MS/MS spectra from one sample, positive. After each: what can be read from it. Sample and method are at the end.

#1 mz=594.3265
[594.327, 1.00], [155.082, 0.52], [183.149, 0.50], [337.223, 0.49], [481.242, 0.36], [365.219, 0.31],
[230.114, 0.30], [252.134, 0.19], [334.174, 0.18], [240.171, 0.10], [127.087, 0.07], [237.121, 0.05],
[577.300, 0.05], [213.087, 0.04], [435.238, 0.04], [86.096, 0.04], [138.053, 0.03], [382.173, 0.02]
[M+H]+ of C27H43N7O8; a weak lead is CCC(C)C(NC(=O)C1CCCN1C(=O)CNC(=O)C1CCCN1)C(=O)N1CCCC1C(=O)NC(CC(N)=O)C(=O)O or something close to it. Eluted at 175 s.
Fragment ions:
- 594.327: C27H44N7O8+ precursor
- 577.300: C27H41N6O8+ loss of NH3
- 382.173: C16H24N5O6+
- 365.219: C18H29N4O4+
- 252.134: C12H18N3O3+
- 240.171: C12H22N3O2+
- 230.114: C9H16N3O4+
- 213.087: C9H13N2O4+
- 183.149: C10H19N2O+
- 155.082: C7H11N2O2+
- 127.087: C6H11N2O+
- 86.096: C5H12N+
Ranked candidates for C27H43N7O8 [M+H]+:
- CCC(C)C(NC(=O)C1CCCN1C(=O)CNC(=O)C1CCCN1)C(=O)N1CCCC1C(=O)NC(CC(N)=O)C(=O)O 68%
- CC(C)CC(NC(=O)C1CCCN1C(=O)CNC(=O)C1CCCN1)C(=O)N1CCCC1C(=O)NC(CC(N)=O)C(=O)O (in silico) 4%
- none of these 28%

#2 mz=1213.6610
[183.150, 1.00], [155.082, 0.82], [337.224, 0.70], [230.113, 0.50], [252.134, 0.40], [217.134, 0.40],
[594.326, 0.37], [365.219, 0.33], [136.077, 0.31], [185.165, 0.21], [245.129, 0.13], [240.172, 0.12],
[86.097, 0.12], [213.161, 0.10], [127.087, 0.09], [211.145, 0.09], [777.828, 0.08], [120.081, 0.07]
[M+H]+ of C61H88N12O14; a weak lead is CCC(C)C(NC(=O)C1CCCN1C(=O)CNC(=O)C1CCCN1C(=O)C(Cc1ccccc1)NC(=O)C1CCCN1C(=O)C(Cc1ccc(O)cc1)NC(=O)C(NC(=O)C(N)CC(C)C)C(C)C)C(=O)N1CCCC1C(=O)NC(CC(N)=O)C(=O)O or something close to it. Eluted at 186 s.
Fragment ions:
- 337.224: C17H29N4O3+
- 252.134: C12H18N3O3+
- 245.129: C14H17N2O2+
- 240.172: C12H22N3O2+
- 230.113: C9H16N3O4+
- 217.134: C13H17N2O+
- 213.161: C11H21N2O2+
- 185.165: C10H21N2O+
- 183.150: C10H19N2O+
- 155.082: C7H11N2O2+
- 136.077: C8H10NO+
- 127.087: C6H11N2O+
- 120.081: C8H10N+
- 86.097: C5H12N+
Ranked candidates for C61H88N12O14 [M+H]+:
- CCC(C)C(NC(=O)C1CCCN1C(=O)CNC(=O)C1CCCN1C(=O)C(Cc1ccccc1)NC(=O)C1CCCN1C(=O)C(Cc1ccc(O)cc1)NC(=O)C(NC(=O)C(N)CC(C)C)C(C)C)C(=O)N1CCCC1C(=O)NC(CC(N)=O)C(=O)O 29%
- none of these 71%

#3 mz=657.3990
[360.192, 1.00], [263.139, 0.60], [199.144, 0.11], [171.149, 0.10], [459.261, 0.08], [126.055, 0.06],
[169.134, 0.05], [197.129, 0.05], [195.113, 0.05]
[M+H]+ of C34H52N6O7; probably CC(C)C(N)C(=O)NC(C(=O)NC(C(=O)N1CCCC1C(=O)N1CCCC1C(=O)NC(Cc1ccccc1)C(=O)O)C(C)C)C(C)C or a near isomer. Likely class: Polypeptides. Eluted at 172 s.
Fragment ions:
- 459.261: C24H35N4O5+
- 360.192: C19H26N3O4+
- 263.139: C14H19N2O3+
- 199.144: C10H19N2O2+
- 197.129: C10H17N2O2+
- 195.113: C10H15N2O2+
- 171.149: C9H19N2O+
- 169.134: C9H17N2O+
- 126.055: C6H8NO2+
Ranked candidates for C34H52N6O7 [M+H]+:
- CC(C)C(N)C(=O)NC(C(=O)NC(C(=O)N1CCCC1C(=O)N1CCCC1C(=O)NC(Cc1ccccc1)C(=O)O)C(C)C)C(C)C 72%
- none of these 28%

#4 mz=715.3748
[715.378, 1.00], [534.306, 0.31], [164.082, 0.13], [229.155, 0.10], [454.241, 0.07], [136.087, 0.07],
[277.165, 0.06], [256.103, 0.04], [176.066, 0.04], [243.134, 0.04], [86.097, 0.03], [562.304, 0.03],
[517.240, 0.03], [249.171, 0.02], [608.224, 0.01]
Fragments with one fitting formula: 136.087 C7H10N3+, 86.097 C5H12N+. No formula scored well. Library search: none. Eluted at 188 s.

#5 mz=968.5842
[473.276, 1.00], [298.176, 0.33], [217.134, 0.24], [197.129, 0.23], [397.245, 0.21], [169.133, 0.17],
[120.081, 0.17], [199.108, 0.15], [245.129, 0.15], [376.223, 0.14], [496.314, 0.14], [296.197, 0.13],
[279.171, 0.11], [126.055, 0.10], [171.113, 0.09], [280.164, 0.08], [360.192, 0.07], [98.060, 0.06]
[M+H]+ of C49H77N9O11; a weak lead is CC(C)CC(NC(=O)C(Cc1ccccc1)NC(=O)C1CCCN1C(=O)C1CCCN1C(=O)C(NC(=O)C(NC(=O)C(NC(=O)C1CCCN1C(=O)C(N)C(C)O)C(C)C)C(C)C)C(C)C)C(=O)O or something close to it. Likely class: Polypeptides. Eluted at 203 s.
Fragment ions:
- 376.223: C20H30N3O4+
- 360.192: C19H26N3O4+
- 298.176: C14H24N3O4+
- 296.197: C15H26N3O3+
- 279.171: C15H23N2O3+
- 245.129: C14H17N2O2+
- 217.134: C13H17N2O+
- 199.108: C9H15N2O3+
- 197.129: C10H17N2O2+
- 171.113: C8H15N2O2+
- 169.133: C9H17N2O+
- 126.055: C6H8NO2+
- 120.081: C8H10N+
- 98.060: C5H8NO+
Ranked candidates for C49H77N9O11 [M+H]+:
- CC(C)CC(NC(=O)C(Cc1ccccc1)NC(=O)C1CCCN1C(=O)C1CCCN1C(=O)C(NC(=O)C(NC(=O)C(NC(=O)C1CCCN1C(=O)C(N)C(C)O)C(C)C)C(C)C)C(C)C)C(=O)O 29%
- none of these 71%

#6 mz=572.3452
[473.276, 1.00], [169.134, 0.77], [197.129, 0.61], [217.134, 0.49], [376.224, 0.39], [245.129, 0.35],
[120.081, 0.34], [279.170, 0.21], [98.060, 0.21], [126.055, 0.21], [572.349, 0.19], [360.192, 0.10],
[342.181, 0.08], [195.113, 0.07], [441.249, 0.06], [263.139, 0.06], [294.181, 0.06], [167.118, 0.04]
[M+H]+ of C30H45N5O6; a weak lead is CC(C)CC(NC(=O)C(Cc1ccccc1)NC(=O)C1CCCN1C(=O)C1CCCN1C(=O)C(N)C(C)C)C(=O)O or something close to it. Likely class: Polypeptides. Eluted at 176 s.
Fragment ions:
- 572.349: C30H46N5O6+ precursor
- 473.276: C25H37N4O5+ loss of C5H9NO
- 441.249: C24H33N4O4+
- 376.224: C20H30N3O4+
- 360.192: C19H26N3O4+
- 342.181: C19H24N3O3+
- 294.181: C15H24N3O3+
- 279.170: C15H23N2O3+
- 263.139: C14H19N2O3+
- 245.129: C14H17N2O2+
- 217.134: C13H17N2O+
- 197.129: C10H17N2O2+
- 195.113: C10H15N2O2+
- 169.134: C9H17N2O+
- 167.118: C9H15N2O+
- 126.055: C6H8NO2+
- 120.081: C8H10N+
- 98.060: C5H8NO+
Ranked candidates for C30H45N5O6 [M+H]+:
- CC(C)CC(NC(=O)C(Cc1ccccc1)NC(=O)C1CCCN1C(=O)C1CCCN1C(=O)C(N)C(C)C)C(=O)O 57%
- CCC(C)C(NC(=O)C(Cc1ccccc1)NC(=O)C1CCCN1C(=O)C1CCCN1C(=O)C(N)C(C)C)C(=O)O (in silico) 5%
- none of these 38%

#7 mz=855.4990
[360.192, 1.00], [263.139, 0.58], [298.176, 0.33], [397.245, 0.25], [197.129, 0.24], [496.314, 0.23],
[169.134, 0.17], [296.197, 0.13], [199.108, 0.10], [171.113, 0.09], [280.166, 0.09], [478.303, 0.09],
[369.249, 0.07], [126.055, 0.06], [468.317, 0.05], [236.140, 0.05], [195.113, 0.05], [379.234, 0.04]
[M+H]+ of C43H66N8O10; a weak lead is CC(C)C(NC(=O)C(NC(=O)C1CCCN1C(=O)C(N)C(C)O)C(C)C)C(=O)NC(C(=O)N1CCCC1C(=O)N1CCCC1C(=O)NC(Cc1ccccc1)C(=O)O)C(C)C or something close to it. Likely class: Polypeptides. Eluted at 180 s.
Fragment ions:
- 369.249: C17H37O8+
- 298.176: C14H24N3O4+
- 296.197: C15H26N3O3+
- 280.166: C14H22N3O3+
- 263.139: C14H19N2O3+
- 236.140: C12H18N3O2+
- 199.108: C9H15N2O3+
- 197.129: C10H17N2O2+
- 195.113: C10H15N2O2+
- 171.113: C8H15N2O2+
- 169.134: C9H17N2O+
- 126.055: C6H8NO2+
Ranked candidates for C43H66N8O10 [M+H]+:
- CC(C)C(NC(=O)C(NC(=O)C1CCCN1C(=O)C(N)C(C)O)C(C)C)C(=O)NC(C(=O)N1CCCC1C(=O)N1CCCC1C(=O)NC(Cc1ccccc1)C(=O)O)C(C)C 64%
- none of these 36%

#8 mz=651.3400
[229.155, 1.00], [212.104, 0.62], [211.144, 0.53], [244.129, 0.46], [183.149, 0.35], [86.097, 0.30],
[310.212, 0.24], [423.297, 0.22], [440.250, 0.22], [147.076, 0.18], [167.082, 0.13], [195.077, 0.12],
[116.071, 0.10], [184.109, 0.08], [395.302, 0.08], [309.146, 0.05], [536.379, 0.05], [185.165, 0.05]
Fragments with one fitting formula: 167.082 C8H11N2O2+, 147.076 C5H11N2O3+, 116.071 C5H10NO2+, 86.097 C5H12N+. Commonly read as 86.097 (leucine or isoleucine immonium), though other structures fit. No formula scored well. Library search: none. Eluted at 182 s.

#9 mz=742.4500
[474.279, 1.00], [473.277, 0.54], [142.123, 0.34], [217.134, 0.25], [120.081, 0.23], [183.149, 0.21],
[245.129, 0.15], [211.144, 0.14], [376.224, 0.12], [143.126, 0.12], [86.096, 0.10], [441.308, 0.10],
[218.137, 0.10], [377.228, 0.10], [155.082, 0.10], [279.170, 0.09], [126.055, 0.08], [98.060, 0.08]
Ion C38H60N7O8+, likely [M+H]+ of C38H59N7O8; structure open. Likely class: Polypeptides. This scan alone may not settle the call. Eluted at 199 s.
Fragment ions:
- 473.277: C25H37N4O5+
- 441.308: C22H41N4O5+
- 245.129: C14H17N2O2+
- 217.134: C13H17N2O+
- 211.144: C11H19N2O2+
- 183.149: C10H19N2O+
- 155.082: C7H11N2O2+
- 142.123: C8H16NO+
- 126.055: C6H8NO2+
- 120.081: C8H10N+
- 98.060: C5H8NO+
- 86.096: C5H12N+
Ranked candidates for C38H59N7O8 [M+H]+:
- CCC(C)C(NC(=O)C(NC(=O)C1CCCN1C(=O)C(Cc1ccccc1)NC(=O)C1CCCN1C(=O)CN)C(C)CC)C(=O)NC(C(=O)O)C(C)C 39%
- CCC(C)C(NC(=O)C1CCCN1C(=O)C(Cc1ccccc1)NC(=O)C1CCCN1C(=O)CN)C(=O)NC(CC(C)C)C(=O)NC(C(=O)O)C(C)C 10%
- none of these 51%

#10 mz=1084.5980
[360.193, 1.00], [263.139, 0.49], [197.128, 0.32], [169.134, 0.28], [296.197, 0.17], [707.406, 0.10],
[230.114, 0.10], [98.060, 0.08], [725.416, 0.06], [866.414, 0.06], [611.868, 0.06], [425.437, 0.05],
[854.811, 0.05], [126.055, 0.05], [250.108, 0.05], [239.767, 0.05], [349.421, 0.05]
Fragments with one fitting formula: 169.134 C9H17N2O+, 98.060 C5H8NO+. No formula scored well. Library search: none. Eluted at 181 s.

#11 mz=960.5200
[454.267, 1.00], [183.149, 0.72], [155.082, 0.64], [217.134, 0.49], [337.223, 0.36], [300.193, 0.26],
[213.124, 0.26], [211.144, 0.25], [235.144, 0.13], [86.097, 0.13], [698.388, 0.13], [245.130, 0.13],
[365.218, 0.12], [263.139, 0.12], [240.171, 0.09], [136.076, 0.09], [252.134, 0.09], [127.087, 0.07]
Ion C49H70N9O11+, likely [M+H]+ of C49H69N9O11; structure open. Likely class: Carboxylic acids and derivatives. Eluted at 183 s.
Fragment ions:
- 698.388: C35H52N7O8+
- 263.139: C14H19N2O3+
- 252.134: C12H18N3O3+
- 245.130: C14H17N2O2+
- 240.171: C12H22N3O2+
- 235.144: C13H19N2O2+
- 217.134: C13H17N2O+
- 213.124: C10H17N2O3+
- 211.144: C11H19N2O2+
- 183.149: C10H19N2O+
- 155.082: C7H11N2O2+
- 136.076: C8H10NO+
- 127.087: C6H11N2O+
- 86.097: C5H12N+

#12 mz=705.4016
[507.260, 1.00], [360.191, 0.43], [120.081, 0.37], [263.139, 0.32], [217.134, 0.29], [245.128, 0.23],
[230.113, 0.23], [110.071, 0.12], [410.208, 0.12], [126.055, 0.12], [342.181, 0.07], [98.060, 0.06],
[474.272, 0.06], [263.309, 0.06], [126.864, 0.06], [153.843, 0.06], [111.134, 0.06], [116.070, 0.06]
Ion C38H53N6O7+, likely [M+H]+ of C38H52N6O7; structure open. Eluted at 194 s.
Fragment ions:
- 507.260: C28H35N4O5+
- 474.272: C24H36N5O5+
- 410.208: C23H28N3O4+
- 342.181: C19H24N3O3+
- 263.139: C14H19N2O3+
- 245.128: C14H17N2O2+
- 230.113: C9H16N3O4+
- 217.134: C13H17N2O+
- 126.055: C6H8NO2+
- 120.081: C8H10N+
- 116.070: C5H10NO2+
- 110.071: C5H8N3+
- 98.060: C5H8NO+

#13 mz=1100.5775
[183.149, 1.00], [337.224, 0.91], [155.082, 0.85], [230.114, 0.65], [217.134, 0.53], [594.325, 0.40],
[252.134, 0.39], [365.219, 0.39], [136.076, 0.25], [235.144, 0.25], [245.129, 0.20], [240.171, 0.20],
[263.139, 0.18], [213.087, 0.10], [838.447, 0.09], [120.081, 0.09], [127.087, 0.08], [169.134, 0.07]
[M+H]+ of C55H77N11O13; a weak lead is CCC(C)C(NC(=O)C1CCCN1C(=O)CNC(=O)C1CCCN1C(=O)C(Cc1ccccc1)NC(=O)C1CCCN1C(=O)C(Cc1ccc(O)cc1)NC(=O)C(N)C(C)C)C(=O)N1CCCC1C(=O)NC(CC(N)=O)C(=O)O or something close to it. Likely class: Carboxylic acids and derivatives. Eluted at 174 s.
Fragment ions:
- 263.139: C14H19N2O3+
- 252.134: C12H18N3O3+
- 245.129: C14H17N2O2+
- 240.171: C12H22N3O2+
- 235.144: C13H19N2O2+
- 230.114: C9H16N3O4+
- 217.134: C13H17N2O+
- 213.087: C9H13N2O4+
- 183.149: C10H19N2O+
- 169.134: C9H17N2O+
- 155.082: C7H11N2O2+
- 136.076: C8H10NO+
- 127.087: C6H11N2O+
- 120.081: C8H10N+
Ranked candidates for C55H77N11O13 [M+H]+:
- CCC(C)C(NC(=O)C1CCCN1C(=O)CNC(=O)C1CCCN1C(=O)C(Cc1ccccc1)NC(=O)C1CCCN1C(=O)C(Cc1ccc(O)cc1)NC(=O)C(N)C(C)C)C(=O)N1CCCC1C(=O)NC(CC(N)=O)C(=O)O 20%
- none of these 80%

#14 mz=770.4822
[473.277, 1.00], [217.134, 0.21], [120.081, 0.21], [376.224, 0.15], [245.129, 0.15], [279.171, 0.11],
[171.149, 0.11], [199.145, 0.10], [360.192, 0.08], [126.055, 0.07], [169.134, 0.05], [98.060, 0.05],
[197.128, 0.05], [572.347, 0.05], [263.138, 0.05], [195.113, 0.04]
Ion C40H64N7O8+, likely [M+H]+ of C40H63N7O8; structure open. Eluted at 200 s.
Fragment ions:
- 473.277: C25H37N4O5+
- 279.171: C15H23N2O3+
- 245.129: C14H17N2O2+
- 217.134: C13H17N2O+
- 199.145: C10H19N2O2+
- 197.128: C10H17N2O2+
- 195.113: C10H15N2O2+
- 171.149: C9H19N2O+
- 169.134: C9H17N2O+
- 126.055: C6H8NO2+
- 120.081: C8H10N+
- 98.060: C5H8NO+
Ranked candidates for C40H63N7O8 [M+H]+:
- CC(C)CC(NC(=O)C(Cc1ccccc1)NC(=O)C1CCCN1C(=O)C1CCCN1C(=O)C(NC(=O)C(NC(=O)C(N)C(C)C)C(C)C)C(C)C)C(=O)O (in silico) 14%
- none of these 86%

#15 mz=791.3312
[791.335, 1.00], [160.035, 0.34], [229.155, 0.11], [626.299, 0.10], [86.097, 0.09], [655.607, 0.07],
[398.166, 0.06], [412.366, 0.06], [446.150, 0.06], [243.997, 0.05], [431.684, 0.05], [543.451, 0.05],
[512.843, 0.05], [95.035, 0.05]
Fragments with one fitting formula: 95.035 C3H3N4+, 86.097 C5H12N+. Commonly read as 86.097 (leucine or isoleucine immonium), though other structures fit. No formula scored well. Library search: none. Eluted at 199 s.

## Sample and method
Organism or sample type: Bacillus subtilis
Mass spectrometer: Q Exactive
Material: whole cells
Medium: LB
Project: Bacilus subtilis fungus interaction II
MassIVE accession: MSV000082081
